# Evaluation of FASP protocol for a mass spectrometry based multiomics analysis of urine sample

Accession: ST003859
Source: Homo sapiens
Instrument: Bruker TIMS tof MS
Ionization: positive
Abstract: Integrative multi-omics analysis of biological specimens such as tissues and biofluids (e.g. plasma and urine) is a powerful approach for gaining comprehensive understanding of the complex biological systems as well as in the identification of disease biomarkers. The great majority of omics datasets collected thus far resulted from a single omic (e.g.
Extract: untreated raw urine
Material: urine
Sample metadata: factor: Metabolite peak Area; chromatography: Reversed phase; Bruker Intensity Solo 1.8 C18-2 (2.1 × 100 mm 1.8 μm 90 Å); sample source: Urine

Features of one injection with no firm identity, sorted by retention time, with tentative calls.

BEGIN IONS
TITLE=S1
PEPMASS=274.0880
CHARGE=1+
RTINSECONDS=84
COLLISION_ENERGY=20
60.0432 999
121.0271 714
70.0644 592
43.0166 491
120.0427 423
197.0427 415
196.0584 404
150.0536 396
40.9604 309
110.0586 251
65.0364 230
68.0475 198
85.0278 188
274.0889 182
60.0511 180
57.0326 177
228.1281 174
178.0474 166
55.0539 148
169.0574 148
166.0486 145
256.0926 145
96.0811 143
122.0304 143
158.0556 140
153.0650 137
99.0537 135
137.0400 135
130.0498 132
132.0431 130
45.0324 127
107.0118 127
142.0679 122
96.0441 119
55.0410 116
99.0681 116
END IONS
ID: C11H16NO7+; most likely C11H17NO8 as [M+H-H2O]+. No structure assigned. This scan alone may not settle the call. (p = 0.74).
Peak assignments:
274.0889: precursor
197.0427: C9H9O5+ (loss of C2H7NO2)
196.0584: C9H10NO4+ (loss of C2H6O3)
178.0474: C9H8NO3+ (loss of C2H8O4)
166.0486: C8H8NO3+
150.0536: C8H8NO2+
132.0431: C8H6NO+
130.0498: C5H8NO3+
121.0271: C7H5O2+
120.0427: C7H6NO+
110.0586: C6H8NO+
96.0811: C6H10N+
96.0441: C5H6NO+
85.0278: C4H5O2+
70.0644: C4H8N+
68.0475: C4H6N+
65.0364: C5H5+
60.0432: C2H6NO+
57.0326: C3H5O+
55.0539: C4H7+
45.0324: C2H5O+
43.0166: C2H3O+
Ranked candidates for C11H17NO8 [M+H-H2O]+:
5-N-Acetyl-2-deoxy-2,3-didehydro-neuraminic acid, CC(=O)NC1C(O)C=C(C(=O)O)OC1C(O)C(O)CO (0.36)
other (0.64)

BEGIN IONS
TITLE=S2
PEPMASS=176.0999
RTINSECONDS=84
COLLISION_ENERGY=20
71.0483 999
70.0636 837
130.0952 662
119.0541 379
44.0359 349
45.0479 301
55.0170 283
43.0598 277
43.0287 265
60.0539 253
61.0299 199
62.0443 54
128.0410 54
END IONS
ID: C6H14N3O3+; most likely C6H13N3O3 as [M+H]+. No structure assigned. This scan alone may not settle the call. (p = 0.85).
Peak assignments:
130.0952: C5H12N3O+ (loss of CH2O2)
71.0483: C4H7O+
70.0636: C4H8N+
61.0299: C2H5O2+
55.0170: C3H3O+
Ranked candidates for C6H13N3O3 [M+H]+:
5-Guanidino-2-hydroxypentanoic acid, N=C(N)NCCCC(O)C(=O)O (0.28)
other (0.72)

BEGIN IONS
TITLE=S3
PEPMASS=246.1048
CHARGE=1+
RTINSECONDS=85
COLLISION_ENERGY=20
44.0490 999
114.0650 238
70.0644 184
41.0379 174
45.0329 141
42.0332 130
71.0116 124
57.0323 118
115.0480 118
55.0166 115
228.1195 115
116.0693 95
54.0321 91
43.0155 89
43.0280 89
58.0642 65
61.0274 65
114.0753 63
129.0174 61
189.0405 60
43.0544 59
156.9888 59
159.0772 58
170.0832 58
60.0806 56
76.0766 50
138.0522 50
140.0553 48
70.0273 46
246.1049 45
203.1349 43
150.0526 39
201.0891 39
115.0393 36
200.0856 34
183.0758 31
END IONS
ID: Mass differences fit C5H8O4 to 114.0650. Low-mass fragments fit 116.0693 C5H10NO2+, 115.0480 C4H7N2O2+, 76.0766 C3H10NO+, 71.0116 C3H3O2+, 70.0644 C4H8N+, 61.0274 C2H5O2+, 60.0806 C3H10N+, 58.0642 C3H8N+, 57.0323 C3H5O+, 55.0166 C3H3O+, 54.0321 C3H4N+, 45.0329 C2H5O+, 44.0490 C2H6N+, 43.0544 C3H7+, 42.0332 C2H4N+, 41.0379 C3H5+. Candidate ion formulas, none certain: C9H16N3O5+ (88% of fragment height).

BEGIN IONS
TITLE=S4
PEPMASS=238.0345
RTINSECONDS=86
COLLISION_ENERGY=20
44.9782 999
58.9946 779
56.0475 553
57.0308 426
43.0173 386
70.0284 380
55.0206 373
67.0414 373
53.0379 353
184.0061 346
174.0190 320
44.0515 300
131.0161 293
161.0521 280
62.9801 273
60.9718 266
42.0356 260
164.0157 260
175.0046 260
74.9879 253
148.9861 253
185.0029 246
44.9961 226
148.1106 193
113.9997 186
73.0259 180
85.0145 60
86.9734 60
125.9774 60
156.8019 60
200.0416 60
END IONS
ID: Mass differences fit CH2O2 + H2O to 174.0190. Low-mass fragments fit 70.0284 C3H4NO+, 56.0475 C3H6N+, 43.0173 C2H3O+.

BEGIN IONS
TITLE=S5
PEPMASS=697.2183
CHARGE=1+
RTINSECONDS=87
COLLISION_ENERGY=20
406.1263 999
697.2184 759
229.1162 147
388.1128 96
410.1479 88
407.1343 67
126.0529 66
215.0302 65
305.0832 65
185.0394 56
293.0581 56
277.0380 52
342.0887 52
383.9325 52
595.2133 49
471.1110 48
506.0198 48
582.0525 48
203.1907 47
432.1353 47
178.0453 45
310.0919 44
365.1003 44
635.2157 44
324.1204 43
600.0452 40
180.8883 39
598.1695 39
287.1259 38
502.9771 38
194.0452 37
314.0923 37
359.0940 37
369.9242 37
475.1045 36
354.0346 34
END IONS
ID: C25H42N2NaO19+; most likely C25H42N2O19 as [M+Na]+. No structure assigned. (p = 0.90).
Peak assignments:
697.2184: precursor
410.1479: C12H28NO14+
407.1343: C13H27O14+
406.1263: C14H25NNaO11+
310.0919: C14H16NO7+
178.0453: C7H9NNaO3+
Ranked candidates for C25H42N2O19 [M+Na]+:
6'-SLN, CC(=O)NC1C(O)OC(CO)C(OC2OC(COC3(C(=O)O)CC(O)C(NC(C)=O)C(C(O)C(O)CO)O3)C(O)C(O)C2O)C1O (0.25)
3'-SLN, CC(=O)NC1C(O)OC(CO)C(OC2OC(CO)C(O)C(OC3(C(=O)O)CC(O)C(NC(C)=O)C(C(O)C(O)CO)O3)C2O)C1O (0.08)
CC(=O)NC(C=O)C(O)C(OC1OC(COC2(C(=O)O)CC(O)C(NC(C)=O)C(C(O)C(O)CO)O2)C(O)C(O)C1O)C(O)CO (0.05)
CC(=O)NC1C(O)CC(OCC2OC(OC3C(O)C(CO)OC(O)C3NC(C)=O)C(O)C(O)C2O)(C(=O)O)OC1C(O)C(O)CO (0.03)
other (0.59)

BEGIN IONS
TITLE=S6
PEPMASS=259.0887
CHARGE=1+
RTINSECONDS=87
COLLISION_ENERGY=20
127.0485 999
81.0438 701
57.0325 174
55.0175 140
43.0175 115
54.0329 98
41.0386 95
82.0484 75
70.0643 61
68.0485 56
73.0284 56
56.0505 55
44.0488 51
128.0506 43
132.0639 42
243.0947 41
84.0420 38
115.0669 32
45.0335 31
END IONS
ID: C10H15N2O6+; most likely C10H14N2O6 as [M+H]+. No structure assigned. (p = 0.89).
Peak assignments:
132.0639: C5H10NO3+
127.0485: C5H7N2O2+
81.0438: C4H5N2+
73.0284: C3H5O2+
70.0643: C4H8N+
68.0485: C4H6N+
57.0325: C3H5O+
56.0505: C3H6N+
55.0175: C3H3O+
54.0329: C3H4N+
44.0488: C2H6N+
43.0175: C2H3O+
41.0386: C3H5+
Ranked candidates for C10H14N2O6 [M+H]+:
Imidazoleacetic acid riboside, O=C(O)Cc1cn(C2OC(CO)C(O)C2O)cn1 (0.12)
O=C(O)Cc1cncn1C1OC(CO)C(O)C1O (0.03)
other (0.85)

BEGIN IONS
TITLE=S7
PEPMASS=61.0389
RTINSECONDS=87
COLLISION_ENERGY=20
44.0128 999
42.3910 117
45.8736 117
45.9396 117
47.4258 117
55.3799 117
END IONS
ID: Best ion formula, uncertain: CH5N2O+. (p = 0.80).
Peak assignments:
44.0128: CH2NO+ (loss of NH3)
Ranked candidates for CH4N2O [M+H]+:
Urea, NC(N)=O (0.11)
Formylhydrazine, NNC=O (0.04)
other (0.85)

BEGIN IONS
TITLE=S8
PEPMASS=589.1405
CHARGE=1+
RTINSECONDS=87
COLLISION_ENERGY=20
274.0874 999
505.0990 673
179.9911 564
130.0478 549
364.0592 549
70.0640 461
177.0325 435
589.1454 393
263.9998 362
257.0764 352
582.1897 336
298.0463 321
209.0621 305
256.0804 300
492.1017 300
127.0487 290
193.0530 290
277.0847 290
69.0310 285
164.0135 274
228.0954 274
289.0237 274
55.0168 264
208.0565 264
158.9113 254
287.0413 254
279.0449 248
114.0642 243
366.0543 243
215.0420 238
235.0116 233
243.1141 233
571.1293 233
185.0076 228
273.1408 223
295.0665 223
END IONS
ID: Mass differences fit H2O to 571.1293. Low-mass fragments fit 70.0640 C4H8N+, 55.0168 C3H3O+. Candidate ion formulas, none certain: C30H25N2O11+ (91% of fragment height).

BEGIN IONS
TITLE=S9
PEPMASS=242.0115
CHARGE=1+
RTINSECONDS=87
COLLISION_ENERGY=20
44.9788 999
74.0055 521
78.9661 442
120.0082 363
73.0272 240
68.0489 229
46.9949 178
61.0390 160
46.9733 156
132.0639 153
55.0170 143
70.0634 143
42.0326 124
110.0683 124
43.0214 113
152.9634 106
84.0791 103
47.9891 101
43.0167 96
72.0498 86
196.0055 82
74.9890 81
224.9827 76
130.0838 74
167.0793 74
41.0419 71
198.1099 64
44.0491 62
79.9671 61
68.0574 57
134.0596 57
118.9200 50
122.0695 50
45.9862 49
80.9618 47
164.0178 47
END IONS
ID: C6H12NO5S2+; most likely C6H11NO5S2 as [M+H]+. No structure assigned. This scan alone may not settle the call. (p = 0.90).
Peak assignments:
164.0178: C5H10NOS2+ (loss of CH2O4)
132.0639: C5H10NO3+
130.0838: C6H12NO2+
84.0791: C5H10N+
80.9618: HO3S+
78.9661: CH3S2+
74.9890: C2H3OS+
74.0055: C2H4NS+
73.0272: C3H5O2+
70.0634: C4H8N+
68.0489: C4H6N+
55.0170: C3H3O+
46.9949: CH3S+
44.9788: CHS+
44.0491: C2H6N+
43.0167: C2H3O+
42.0326: C2H4N+
Ranked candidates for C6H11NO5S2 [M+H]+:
3-Mercaptolactate-cysteine disulfide, NC(CSSCC(O)C(=O)O)C(=O)O (0.27)
other (0.73)

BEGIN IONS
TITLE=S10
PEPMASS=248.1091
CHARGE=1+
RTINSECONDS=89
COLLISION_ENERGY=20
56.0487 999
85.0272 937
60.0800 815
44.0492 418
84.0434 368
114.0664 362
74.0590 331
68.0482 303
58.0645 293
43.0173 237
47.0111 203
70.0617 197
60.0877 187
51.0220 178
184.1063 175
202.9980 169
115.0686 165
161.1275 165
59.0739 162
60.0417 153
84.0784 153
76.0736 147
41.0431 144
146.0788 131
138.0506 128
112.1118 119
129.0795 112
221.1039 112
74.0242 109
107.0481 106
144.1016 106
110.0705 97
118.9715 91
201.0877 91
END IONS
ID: [M+H]+ of C10H17NO6; a weak lead is Malonylcarnitine, C[N+](C)(C)CC(CC(=O)[O-])OC(=O)CC(=O)O or something close to it. This scan alone may not settle the call. (p = 0.60).
Peak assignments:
146.0788: C6H12NO3+
144.1016: C7H14NO2+
112.1118: C7H14N+
107.0481: C7H7O+
85.0272: C4H5O2+
84.0434: C4H6NO+
76.0736: C3H10NO+
74.0590: C3H8NO+
74.0242: C2H4NO2+
68.0482: C4H6N+
60.0800: C3H10N+
58.0645: C3H8N+
56.0487: C3H6N+
51.0220: C4H3+
47.0111: CH3O2+
44.0492: C2H6N+
43.0173: C2H3O+
Ranked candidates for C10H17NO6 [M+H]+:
Malonylcarnitine, C[N+](C)(C)CC(CC(=O)[O-])OC(=O)CC(=O)O (0.31)
other (0.69)

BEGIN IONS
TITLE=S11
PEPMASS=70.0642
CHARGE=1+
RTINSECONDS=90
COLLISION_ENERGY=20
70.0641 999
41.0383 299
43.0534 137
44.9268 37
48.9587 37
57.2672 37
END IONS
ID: Composition C4H8N+; not identified further. This scan alone may not settle the call. (p = 0.96).
Peak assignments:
70.0641: precursor
43.0534: C3H7+ (loss of HCN)
41.0383: C3H5+ (loss of CH3N)

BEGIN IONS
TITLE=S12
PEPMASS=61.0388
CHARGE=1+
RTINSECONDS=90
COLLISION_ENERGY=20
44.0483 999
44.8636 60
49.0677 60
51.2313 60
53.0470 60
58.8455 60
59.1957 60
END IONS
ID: Best ion formula, uncertain: CH5N2O+. Much of the strong signal is not assigned to this ion.

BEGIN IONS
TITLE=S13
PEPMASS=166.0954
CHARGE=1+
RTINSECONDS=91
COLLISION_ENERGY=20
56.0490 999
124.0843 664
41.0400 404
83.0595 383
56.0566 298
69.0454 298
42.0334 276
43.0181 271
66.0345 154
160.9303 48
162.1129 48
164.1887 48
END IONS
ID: Best ion formula, uncertain: C8H12N3O+. This scan alone may not settle the call. (p = 0.84).
Peak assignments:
83.0595: C4H7N2+ (loss of C4H5NO)
69.0454: C3H5N2+ (loss of C5H7NO)
66.0345: C4H4N+
56.0490: C3H6N+
43.0181: C2H3O+
42.0334: C2H4N+
41.0400: C3H5+

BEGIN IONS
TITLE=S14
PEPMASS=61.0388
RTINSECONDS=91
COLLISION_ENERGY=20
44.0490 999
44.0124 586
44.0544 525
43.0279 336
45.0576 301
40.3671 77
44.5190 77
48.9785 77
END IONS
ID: Best ion formula, uncertain: CH5N2O+. Much of the strong signal is not assigned to this ion.

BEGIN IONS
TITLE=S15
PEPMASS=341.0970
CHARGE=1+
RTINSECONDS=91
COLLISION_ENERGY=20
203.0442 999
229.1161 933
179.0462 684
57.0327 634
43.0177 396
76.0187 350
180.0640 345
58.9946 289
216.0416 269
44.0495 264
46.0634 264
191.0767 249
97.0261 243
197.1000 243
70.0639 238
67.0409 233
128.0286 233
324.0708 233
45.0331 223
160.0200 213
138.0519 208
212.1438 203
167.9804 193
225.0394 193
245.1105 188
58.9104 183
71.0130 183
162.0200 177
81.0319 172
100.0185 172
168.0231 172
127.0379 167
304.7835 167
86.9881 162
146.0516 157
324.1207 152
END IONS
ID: Mass differences fit NH3 to 324.0708, C6H10O5 to 179.0462. Low-mass fragments fit 71.0130 C3H3O2+, 70.0639 C4H8N+, 57.0327 C3H5O+, 46.0634 C2H8N+, 45.0331 C2H5O+, 44.0495 C2H6N+, 43.0177 C2H3O+.

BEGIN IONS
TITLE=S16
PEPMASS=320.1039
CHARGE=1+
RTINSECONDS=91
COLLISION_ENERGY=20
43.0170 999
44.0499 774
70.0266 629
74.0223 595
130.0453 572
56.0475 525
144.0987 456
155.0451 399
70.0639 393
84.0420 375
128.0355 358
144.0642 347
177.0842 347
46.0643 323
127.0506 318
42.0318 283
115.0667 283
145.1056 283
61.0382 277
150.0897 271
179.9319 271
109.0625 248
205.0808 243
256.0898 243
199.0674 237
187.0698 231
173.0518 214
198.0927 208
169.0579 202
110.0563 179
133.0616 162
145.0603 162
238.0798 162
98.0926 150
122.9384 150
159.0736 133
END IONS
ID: Mass differences fit CH2O2 + H2O to 256.0898. Low-mass fragments fit 74.0223 C2H4NO2+, 70.0639 C4H8N+, 70.0266 C3H4NO+, 56.0475 C3H6N+, 46.0643 C2H8N+, 44.0499 C2H6N+, 43.0170 C2H3O+, 42.0318 C2H4N+.
